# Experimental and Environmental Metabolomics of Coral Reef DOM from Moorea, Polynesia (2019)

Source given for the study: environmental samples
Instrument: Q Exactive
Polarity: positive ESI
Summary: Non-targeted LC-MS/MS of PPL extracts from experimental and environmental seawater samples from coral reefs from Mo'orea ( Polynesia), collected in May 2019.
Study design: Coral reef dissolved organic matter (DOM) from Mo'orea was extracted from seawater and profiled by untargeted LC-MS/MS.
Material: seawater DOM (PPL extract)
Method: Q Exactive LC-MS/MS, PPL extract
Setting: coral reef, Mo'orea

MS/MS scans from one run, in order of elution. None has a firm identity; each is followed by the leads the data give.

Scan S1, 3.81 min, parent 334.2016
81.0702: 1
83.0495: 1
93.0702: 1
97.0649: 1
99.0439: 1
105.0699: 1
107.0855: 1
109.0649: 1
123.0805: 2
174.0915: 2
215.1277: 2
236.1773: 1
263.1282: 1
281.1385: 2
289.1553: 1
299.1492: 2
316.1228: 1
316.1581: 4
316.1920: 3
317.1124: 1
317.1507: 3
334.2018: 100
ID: Neutral losses: H2O to 316.1920. Fragments: 316.1920 C19H26NO3+, 215.1277 C11H19O4+, 174.0915 C11H12NO+, 123.0805 C8H11O+, 109.0649 C7H9O+, 97.0649 C6H9O+. C19H28NO4+; most likely C19H27NO4 as [M+H]+. No structure assigned.

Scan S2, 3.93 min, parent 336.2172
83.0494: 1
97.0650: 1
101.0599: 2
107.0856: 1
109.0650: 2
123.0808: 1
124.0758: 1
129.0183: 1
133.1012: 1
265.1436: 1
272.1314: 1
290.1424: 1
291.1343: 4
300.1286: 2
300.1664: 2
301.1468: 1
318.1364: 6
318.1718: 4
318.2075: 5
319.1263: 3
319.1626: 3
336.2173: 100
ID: Neutral losses: H2O to 318.2075. Best ion formula, uncertain: C19H30NO4+.

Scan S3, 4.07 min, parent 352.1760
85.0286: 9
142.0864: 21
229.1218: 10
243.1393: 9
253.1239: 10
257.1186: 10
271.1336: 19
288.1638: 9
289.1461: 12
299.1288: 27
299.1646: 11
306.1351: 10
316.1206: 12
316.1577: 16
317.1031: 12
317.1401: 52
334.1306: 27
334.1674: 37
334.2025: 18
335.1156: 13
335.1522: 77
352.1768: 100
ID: Neutral losses: H2O + NH3 to 317.1401, C2H6O to 306.1351. The ion is C18H26NO6+.

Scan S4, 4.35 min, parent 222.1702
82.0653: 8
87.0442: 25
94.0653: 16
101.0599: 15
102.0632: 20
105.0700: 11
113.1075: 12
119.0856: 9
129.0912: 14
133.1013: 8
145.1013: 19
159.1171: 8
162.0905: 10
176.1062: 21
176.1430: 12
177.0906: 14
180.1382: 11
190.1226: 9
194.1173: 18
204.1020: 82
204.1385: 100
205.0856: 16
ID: Small ions: 113.1075 C6H13N2+. No confident formula. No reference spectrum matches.

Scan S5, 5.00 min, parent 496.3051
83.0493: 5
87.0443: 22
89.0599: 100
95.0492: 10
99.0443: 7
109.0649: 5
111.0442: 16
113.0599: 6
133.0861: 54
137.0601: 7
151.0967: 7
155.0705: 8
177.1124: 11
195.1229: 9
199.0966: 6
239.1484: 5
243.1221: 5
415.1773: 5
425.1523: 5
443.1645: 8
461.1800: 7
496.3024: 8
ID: Small ions: 133.0861 C6H13O3+, 89.0599 C4H9O2+, 87.0443 C4H7O2+. Commonly read as 133.0861 (polyethylene glycol unit), 89.0599 (polyethylene glycol unit), though other structures fit. Formula candidates: C23H47NO8P+ (score 0.08, explains 82%). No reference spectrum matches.

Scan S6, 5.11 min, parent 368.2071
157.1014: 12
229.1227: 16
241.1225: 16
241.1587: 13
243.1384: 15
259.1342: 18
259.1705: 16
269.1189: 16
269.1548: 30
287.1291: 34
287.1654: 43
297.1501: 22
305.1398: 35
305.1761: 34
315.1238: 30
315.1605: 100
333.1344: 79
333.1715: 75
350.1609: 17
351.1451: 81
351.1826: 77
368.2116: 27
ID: Peaks explained: 287.1654 C18H23O3+, 269.1548 C18H21O2+, 259.1705 C17H23O2+, 241.1225 C16H17O2+. C19H30NO6+; most likely C19H26O6 as [M+NH4]+. No structure assigned.

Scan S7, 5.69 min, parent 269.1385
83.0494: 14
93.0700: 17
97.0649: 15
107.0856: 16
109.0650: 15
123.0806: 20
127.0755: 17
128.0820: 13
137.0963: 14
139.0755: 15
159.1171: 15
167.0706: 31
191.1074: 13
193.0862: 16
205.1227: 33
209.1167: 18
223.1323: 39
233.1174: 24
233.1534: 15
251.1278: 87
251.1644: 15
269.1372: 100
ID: Neutral losses: H2O to 251.1278, 2 H2O to 233.1174, CH2O2 to 223.1323, CH2O2 + H2O to 205.1227. C14H21O5+; most likely C14H20O5 as [M+H]+. No structure assigned.

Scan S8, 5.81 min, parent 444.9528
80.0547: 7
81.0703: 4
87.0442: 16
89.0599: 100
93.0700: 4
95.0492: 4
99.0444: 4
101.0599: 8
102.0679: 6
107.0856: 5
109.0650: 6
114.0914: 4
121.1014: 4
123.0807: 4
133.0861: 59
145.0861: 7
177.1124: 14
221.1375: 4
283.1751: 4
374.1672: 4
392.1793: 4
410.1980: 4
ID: Small ions: 133.0861 C6H13O3+, 89.0599 C4H9O2+, 87.0442 C4H7O2+. Commonly read as 133.0861 (polyethylene glycol unit), 89.0599 (polyethylene glycol unit), though other structures fit. No confident formula. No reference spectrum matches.

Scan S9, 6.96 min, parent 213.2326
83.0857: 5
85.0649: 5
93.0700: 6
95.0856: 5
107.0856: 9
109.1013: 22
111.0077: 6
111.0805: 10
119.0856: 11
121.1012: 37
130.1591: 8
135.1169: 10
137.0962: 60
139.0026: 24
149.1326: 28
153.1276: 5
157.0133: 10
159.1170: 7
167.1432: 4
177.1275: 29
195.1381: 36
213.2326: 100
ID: Small ions: 130.1591 C8H20N+, 83.0857 C6H11+. No confident formula. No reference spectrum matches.

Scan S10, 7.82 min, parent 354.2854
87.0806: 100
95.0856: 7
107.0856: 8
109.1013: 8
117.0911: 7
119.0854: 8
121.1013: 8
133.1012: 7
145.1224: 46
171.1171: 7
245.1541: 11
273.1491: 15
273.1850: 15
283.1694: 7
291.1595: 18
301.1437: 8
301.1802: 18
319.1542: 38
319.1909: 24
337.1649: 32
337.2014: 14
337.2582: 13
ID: Neutral losses: NH3 to 337.2582. C17H40NO6+; most likely C17H36O6 as [M+NH4]+. No structure assigned. Some main peaks are unassigned, so the spectrum may be mixed.

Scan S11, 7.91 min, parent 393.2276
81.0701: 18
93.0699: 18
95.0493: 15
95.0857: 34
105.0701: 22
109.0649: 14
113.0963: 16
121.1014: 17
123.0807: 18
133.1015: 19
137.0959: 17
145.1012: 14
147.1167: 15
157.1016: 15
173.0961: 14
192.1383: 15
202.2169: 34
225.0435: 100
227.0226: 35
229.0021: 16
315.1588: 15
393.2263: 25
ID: Assigned ions: 133.1015 C10H13+, 105.0701 C8H9+, 95.0857 C7H11+. Best ion formula, uncertain: C22H33O6+.

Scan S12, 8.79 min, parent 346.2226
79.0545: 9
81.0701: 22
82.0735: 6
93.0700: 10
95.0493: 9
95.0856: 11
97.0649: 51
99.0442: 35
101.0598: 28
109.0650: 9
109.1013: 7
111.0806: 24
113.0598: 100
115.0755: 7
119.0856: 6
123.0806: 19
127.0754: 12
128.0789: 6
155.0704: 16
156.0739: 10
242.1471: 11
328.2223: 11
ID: Assigned ions: 113.0598 C6H9O2+, 97.0649 C6H9O+. C17H32NO6+; most likely C17H28O6 as [M+NH4]+. No structure assigned.

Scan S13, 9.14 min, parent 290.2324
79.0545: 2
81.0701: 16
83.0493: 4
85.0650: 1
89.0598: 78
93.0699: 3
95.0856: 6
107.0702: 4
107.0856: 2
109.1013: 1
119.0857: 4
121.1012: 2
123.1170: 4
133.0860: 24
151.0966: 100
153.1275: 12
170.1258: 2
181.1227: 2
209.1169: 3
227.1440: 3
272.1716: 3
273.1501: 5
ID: Small ions: 151.0966 C6H15O4+, 133.0860 C6H13O3+, 89.0598 C4H9O2+. Commonly read as 133.0860 (polyethylene glycol unit), 89.0598 (polyethylene glycol unit), though other structures fit. Formula candidates: C15H32NO4+ (score 0.54, explains 82%). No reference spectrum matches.

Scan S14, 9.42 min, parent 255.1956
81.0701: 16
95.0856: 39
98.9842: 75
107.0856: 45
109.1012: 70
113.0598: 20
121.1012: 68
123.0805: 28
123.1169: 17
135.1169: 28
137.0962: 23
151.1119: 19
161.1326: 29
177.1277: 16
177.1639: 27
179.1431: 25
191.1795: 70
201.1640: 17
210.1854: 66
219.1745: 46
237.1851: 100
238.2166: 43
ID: Neutral losses: H2O to 237.1851, 2 H2O to 219.1745, 3 H2O to 201.1640, CH2O2 + H2O to 191.1795. C15H27O3+; most likely C15H26O3 as [M+H]+. No structure assigned.

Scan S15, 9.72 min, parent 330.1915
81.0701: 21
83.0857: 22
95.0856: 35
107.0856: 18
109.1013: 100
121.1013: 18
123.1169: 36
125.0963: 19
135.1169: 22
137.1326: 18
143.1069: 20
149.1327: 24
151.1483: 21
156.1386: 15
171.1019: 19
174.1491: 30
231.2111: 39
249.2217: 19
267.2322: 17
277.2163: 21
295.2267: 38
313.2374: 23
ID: Fragments: 174.1491 C9H20NO2+, 123.1169 C9H15+, 109.1013 C8H13+, 95.0856 C7H11+. C16H28NO6+; most likely C16H27NO6 as [M+H]+. No structure assigned.
Possible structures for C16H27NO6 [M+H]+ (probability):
Gabapentin enacarbil, CC(OC(=O)NCC1(CC(=O)O)CCCCC1)OC(=O)C(C)C (0.24)
not listed (0.76)

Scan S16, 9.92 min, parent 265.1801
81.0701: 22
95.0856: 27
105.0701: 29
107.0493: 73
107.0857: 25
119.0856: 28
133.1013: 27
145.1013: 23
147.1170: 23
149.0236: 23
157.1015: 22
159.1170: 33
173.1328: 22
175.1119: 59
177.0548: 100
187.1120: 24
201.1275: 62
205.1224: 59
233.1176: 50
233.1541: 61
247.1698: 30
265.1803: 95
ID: Neutral losses: H2O to 247.1698, CH4O to 233.1541. Main product ions: 233.1541 C15H21O2+, 205.1224 C13H17O2+, 201.1275 C14H17O+, 175.1119 C12H15O+, 159.1170 C12H15+, 107.0493 C7H7O+. The ion is C16H25O3+.

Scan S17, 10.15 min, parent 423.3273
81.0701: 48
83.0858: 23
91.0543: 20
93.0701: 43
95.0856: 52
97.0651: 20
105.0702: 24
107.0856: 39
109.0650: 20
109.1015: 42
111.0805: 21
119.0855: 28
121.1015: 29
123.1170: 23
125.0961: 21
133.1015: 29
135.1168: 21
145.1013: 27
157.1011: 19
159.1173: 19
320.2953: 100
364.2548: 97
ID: Neutral losses: C3H9N to 364.2548. Small ions: 95.0856 C7H11+, 93.0701 C7H9+, 81.0701 C6H9+. No confident formula. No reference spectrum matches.

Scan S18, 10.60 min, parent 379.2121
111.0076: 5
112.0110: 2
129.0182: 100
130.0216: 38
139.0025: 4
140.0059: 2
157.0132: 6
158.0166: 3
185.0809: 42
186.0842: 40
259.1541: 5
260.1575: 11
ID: Small ions: 157.0132 C6H5O5+, 129.0182 C5H5O4+, 111.0076 C5H3O3+. No confident formula. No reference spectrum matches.

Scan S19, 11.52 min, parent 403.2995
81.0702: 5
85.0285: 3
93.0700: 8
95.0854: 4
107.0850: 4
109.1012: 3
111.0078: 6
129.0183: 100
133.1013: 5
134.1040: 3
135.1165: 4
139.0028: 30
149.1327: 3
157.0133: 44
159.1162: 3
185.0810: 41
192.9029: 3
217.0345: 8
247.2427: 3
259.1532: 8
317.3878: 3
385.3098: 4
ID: Best ion formula, uncertain: C29H39O+. This ion alone may not settle the call. Some main peaks are unassigned, so the spectrum may be mixed.

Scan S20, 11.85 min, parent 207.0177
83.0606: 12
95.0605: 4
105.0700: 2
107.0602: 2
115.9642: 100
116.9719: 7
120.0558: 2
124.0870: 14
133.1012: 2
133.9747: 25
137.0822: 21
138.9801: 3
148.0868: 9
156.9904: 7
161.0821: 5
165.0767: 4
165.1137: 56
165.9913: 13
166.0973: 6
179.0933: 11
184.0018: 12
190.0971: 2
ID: Small ions: 83.0606 C4H7N2+. No confident formula. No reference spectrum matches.

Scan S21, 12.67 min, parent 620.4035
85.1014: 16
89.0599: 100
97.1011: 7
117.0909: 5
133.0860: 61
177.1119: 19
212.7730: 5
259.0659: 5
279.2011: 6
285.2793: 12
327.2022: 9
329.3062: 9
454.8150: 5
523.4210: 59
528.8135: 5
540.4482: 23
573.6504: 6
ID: Fragments: 523.4210 C28H59O8+, 177.1119 C8H17O4+, 133.0860 C6H13O3+, 89.0599 C4H9O2+. Tentatively CCCCCCCCCCCCCCOCCOCCOCCOCCOCCOCCOCCOS(=O)(=O)O or a related isomer (C28H58O11S, [M+NH4]+). Class: Organic sulfuric acids and derivatives.
Possible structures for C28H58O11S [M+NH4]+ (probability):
CCCCCCCCCCCCCCOCCOCCOCCOCCOCCOCCOCCOS(=O)(=O)O (0.42)
not listed (0.58)
